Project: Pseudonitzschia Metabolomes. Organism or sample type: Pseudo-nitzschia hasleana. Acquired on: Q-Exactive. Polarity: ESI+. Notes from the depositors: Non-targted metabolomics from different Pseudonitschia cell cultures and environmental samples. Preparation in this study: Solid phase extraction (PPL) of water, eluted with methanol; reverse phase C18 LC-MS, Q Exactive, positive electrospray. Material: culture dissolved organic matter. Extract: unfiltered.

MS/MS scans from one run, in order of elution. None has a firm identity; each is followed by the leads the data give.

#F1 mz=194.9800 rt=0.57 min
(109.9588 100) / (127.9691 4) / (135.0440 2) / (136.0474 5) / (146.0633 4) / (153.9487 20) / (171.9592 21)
Likely inorganic or metal-containing ion.

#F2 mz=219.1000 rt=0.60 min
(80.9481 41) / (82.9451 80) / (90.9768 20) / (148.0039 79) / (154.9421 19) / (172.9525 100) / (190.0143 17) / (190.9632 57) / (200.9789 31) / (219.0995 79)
Composition C11H16NaO3+; not identified further. Another ion of the same compound would help confirm this. Much of the strong signal is not assigned to this ion.

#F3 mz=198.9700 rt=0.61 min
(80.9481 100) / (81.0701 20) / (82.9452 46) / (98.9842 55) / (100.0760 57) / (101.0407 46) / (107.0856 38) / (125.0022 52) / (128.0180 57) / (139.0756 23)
Formula: undetermined. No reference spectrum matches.

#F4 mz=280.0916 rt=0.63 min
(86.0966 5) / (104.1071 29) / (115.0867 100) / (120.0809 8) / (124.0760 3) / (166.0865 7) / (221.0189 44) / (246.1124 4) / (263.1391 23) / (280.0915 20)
Composition C8H20NNaO6P+; not identified further. A better scan would help confirm this.

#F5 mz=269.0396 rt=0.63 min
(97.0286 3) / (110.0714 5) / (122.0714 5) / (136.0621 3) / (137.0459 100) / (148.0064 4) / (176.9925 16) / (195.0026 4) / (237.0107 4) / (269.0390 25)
Best ion formula, uncertain: C6H15NaO8P+. Another ion of the same compound would help confirm this.

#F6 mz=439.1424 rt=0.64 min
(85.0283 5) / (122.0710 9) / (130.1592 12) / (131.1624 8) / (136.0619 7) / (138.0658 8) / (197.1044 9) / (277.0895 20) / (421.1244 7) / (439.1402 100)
Losses from the precursor: C6H10O5 to 277.0895. Fragments with one fitting formula: 138.0658 C6H8N3O+, 136.0619 C5H6N5+, 130.1592 C8H20N+, 122.0710 C6H8N3+, 85.0283 C4H5O2+. Often a marker: 136.0619 (protonated adenine); isomers are possible. Formula: undetermined. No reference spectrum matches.

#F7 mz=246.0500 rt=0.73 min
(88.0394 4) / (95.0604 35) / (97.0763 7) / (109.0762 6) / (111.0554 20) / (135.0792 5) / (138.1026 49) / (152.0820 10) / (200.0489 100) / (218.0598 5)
Fragments with one fitting formula: 111.0554 C5H7N2O+, 95.0604 C5H7N2+. Formula: undetermined. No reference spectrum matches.

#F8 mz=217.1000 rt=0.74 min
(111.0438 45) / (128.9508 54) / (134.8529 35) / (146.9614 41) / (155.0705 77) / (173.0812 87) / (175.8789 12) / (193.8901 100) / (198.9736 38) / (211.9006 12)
Fragments with one fitting formula: 111.0438 C6H7O2+. Formula: undetermined. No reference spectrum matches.
